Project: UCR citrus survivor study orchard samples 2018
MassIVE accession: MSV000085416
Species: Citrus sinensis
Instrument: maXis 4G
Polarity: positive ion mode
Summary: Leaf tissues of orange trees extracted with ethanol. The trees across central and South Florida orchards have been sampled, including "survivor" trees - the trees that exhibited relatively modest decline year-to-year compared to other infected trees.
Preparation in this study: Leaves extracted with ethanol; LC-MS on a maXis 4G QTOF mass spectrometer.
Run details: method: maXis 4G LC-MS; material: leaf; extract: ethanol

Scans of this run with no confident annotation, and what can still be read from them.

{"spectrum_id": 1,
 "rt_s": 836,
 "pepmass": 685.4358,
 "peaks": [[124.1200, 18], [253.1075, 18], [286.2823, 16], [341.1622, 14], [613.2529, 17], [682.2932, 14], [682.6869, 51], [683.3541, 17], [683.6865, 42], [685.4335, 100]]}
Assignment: Ion formula probably C42H63NaO4P+. Another ion of the same compound would help confirm this. Some main peaks are unassigned, so the spectrum may be mixed.

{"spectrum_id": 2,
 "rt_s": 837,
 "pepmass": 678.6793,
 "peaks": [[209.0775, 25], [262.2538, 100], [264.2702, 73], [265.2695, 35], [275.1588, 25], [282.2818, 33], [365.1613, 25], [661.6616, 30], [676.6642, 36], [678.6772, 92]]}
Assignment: Ion formula probably C44H88NO3+. A better scan would help confirm this.

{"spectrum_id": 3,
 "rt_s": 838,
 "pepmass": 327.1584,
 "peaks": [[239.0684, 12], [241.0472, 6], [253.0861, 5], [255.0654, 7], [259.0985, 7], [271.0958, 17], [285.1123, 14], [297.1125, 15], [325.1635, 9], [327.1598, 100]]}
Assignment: Ion formula probably C20H23O4+. A better scan would help confirm this.

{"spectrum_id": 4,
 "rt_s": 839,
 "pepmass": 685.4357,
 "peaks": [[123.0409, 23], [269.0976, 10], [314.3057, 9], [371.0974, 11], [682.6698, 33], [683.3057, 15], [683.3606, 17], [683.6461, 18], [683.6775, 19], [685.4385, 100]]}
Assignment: Composition C42H63NaO4P+; not identified further. Another ion of the same compound would help confirm this.

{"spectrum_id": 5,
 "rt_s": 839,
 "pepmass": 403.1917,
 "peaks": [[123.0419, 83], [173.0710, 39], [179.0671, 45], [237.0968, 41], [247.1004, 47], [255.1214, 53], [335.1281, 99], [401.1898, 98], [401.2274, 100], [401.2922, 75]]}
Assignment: Losses from the precursor: C5H8 to 335.1281.

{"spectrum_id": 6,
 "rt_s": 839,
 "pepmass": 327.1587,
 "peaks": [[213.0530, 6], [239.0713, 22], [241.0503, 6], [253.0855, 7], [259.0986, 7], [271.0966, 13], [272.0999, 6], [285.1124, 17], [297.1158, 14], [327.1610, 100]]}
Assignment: Composition C20H23O4+; not identified further. A better scan would help confirm this.

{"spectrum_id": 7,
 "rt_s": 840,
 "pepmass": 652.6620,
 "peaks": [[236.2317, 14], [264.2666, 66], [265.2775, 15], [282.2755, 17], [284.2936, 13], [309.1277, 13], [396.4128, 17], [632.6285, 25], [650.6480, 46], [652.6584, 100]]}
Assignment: Ion formula probably C42H86NO3+. A better scan would help confirm this.

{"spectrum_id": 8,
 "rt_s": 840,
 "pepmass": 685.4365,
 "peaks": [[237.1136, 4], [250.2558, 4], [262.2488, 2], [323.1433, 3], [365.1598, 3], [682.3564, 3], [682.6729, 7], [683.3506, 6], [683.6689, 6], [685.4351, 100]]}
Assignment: Ion formula probably C42H63NaO4P+. Another ion of the same compound would help confirm this.

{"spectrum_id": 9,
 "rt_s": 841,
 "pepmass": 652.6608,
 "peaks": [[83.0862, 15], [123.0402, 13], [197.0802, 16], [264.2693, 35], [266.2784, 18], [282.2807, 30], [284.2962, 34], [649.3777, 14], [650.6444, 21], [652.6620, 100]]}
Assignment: Ion formula probably C42H86NO3+.

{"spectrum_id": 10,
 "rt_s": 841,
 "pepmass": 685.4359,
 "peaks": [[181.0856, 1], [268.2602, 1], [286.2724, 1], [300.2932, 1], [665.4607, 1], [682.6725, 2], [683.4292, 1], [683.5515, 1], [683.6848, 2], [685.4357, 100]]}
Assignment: Composition C42H63NaO4P+; not identified further. Another ion of the same compound would help confirm this.

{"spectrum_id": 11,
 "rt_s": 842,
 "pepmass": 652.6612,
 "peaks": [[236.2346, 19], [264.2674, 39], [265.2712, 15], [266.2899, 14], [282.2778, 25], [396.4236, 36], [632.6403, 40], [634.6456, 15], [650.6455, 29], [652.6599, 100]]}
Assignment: Ion formula probably C42H86NO3+.

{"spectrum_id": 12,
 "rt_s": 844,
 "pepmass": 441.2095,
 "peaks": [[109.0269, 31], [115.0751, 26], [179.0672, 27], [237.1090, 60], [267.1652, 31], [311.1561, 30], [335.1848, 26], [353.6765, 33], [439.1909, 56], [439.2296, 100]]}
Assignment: Fragments with one fitting formula: 115.0751 C6H11O2+.

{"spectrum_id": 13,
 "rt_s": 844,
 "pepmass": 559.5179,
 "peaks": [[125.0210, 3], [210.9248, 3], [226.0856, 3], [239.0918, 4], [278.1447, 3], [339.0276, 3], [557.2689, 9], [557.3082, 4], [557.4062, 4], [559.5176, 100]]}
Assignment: Ion formula probably C34H68N2NaO2+. Another ion of the same compound would help confirm this.

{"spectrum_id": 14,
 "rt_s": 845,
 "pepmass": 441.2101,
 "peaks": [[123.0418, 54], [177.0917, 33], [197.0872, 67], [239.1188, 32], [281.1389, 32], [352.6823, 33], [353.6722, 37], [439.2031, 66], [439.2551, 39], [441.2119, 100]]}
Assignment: Ion formula probably C20H34NaO9+. The call may need more than this one scan. Some main peaks are unassigned, so the spectrum may be mixed.

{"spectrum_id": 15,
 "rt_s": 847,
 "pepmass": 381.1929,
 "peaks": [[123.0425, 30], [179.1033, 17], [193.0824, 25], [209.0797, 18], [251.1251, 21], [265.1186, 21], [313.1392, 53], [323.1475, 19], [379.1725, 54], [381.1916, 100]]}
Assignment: Ion formula probably C20H29O7+. A better scan would help confirm this. Some main peaks are unassigned, so the spectrum may be mixed.

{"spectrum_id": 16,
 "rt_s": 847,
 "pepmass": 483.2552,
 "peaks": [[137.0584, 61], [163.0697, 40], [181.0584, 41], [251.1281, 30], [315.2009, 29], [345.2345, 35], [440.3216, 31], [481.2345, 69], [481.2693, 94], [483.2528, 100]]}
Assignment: Unknown.

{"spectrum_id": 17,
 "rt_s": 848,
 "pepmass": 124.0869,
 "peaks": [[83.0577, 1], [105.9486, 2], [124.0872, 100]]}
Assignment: Composition C6H10N3+; not identified further. A better scan would help confirm this.

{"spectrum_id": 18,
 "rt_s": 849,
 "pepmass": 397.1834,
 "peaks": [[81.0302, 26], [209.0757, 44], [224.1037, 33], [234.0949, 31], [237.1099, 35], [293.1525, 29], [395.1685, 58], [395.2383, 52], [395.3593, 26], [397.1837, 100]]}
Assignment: Ion formula probably C18H30NaO8+. A better scan would help confirm this.

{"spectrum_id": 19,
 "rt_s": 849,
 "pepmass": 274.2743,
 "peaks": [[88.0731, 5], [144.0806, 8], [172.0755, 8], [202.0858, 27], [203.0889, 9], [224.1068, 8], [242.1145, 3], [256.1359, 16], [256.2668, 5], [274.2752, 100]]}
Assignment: Ion formula probably C16H36NO2+.

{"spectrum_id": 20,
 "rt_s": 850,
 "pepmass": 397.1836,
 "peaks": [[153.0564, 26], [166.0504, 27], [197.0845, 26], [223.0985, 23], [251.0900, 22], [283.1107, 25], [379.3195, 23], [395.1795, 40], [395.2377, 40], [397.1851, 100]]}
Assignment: Ion formula probably C18H30NaO8+. A better scan would help confirm this. Some main peaks are unassigned, so the spectrum may be mixed.

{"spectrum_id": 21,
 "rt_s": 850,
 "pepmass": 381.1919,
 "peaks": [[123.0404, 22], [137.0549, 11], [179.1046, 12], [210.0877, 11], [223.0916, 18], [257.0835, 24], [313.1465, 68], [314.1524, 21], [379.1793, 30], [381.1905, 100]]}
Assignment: Ion formula probably C20H29O7+. A better scan would help confirm this.

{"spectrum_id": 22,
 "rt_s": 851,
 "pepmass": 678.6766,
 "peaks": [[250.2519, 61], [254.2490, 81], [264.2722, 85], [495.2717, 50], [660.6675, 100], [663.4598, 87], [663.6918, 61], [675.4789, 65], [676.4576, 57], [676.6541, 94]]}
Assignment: C44H88NO3+; most likely C44H87NO3 as [M+H]+. No structure assigned. Some main peaks are unassigned, so the spectrum may be mixed.

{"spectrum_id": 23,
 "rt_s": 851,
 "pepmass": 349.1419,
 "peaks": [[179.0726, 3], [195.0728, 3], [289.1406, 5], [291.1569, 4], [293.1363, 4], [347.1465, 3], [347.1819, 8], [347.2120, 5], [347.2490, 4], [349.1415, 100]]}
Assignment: Ion formula probably C20H22NaO4+. Another ion of the same compound would help confirm this.

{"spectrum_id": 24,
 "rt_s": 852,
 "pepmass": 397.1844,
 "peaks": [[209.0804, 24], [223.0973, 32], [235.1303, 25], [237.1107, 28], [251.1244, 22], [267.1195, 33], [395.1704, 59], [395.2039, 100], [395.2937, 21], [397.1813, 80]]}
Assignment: Ion formula probably C18H30NaO8+. A better scan would help confirm this.

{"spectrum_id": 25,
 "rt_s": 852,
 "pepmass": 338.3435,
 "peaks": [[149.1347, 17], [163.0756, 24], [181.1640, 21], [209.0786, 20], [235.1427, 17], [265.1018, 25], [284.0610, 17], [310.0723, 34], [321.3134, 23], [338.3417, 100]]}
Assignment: Ion formula probably C22H44NO+. A better scan would help confirm this. Some main peaks are unassigned, so the spectrum may be mixed.

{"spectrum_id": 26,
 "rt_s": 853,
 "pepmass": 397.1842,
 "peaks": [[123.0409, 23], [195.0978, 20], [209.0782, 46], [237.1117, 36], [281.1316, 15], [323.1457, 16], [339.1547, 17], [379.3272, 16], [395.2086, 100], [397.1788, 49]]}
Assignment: Ion formula probably C18H30NaO8+. A better scan would help confirm this.

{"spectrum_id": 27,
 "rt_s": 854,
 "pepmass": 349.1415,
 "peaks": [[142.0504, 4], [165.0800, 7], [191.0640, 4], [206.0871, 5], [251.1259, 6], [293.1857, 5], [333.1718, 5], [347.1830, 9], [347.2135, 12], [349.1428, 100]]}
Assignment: Composition C20H22NaO4+; not identified further. Another ion of the same compound would help confirm this.

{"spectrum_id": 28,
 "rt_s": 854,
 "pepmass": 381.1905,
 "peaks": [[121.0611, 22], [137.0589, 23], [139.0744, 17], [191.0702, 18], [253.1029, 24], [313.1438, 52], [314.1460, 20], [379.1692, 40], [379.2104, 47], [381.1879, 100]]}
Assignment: No annotation.

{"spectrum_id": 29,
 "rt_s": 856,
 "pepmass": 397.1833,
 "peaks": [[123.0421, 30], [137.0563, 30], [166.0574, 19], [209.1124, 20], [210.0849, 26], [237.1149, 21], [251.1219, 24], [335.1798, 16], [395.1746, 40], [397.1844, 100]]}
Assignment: Ion formula probably C18H30NaO8+. A better scan would help confirm this.

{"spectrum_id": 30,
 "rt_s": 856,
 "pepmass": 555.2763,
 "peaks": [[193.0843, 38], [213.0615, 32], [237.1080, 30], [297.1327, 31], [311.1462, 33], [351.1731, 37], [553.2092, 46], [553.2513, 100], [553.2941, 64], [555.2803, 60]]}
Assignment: No confident match or formula.
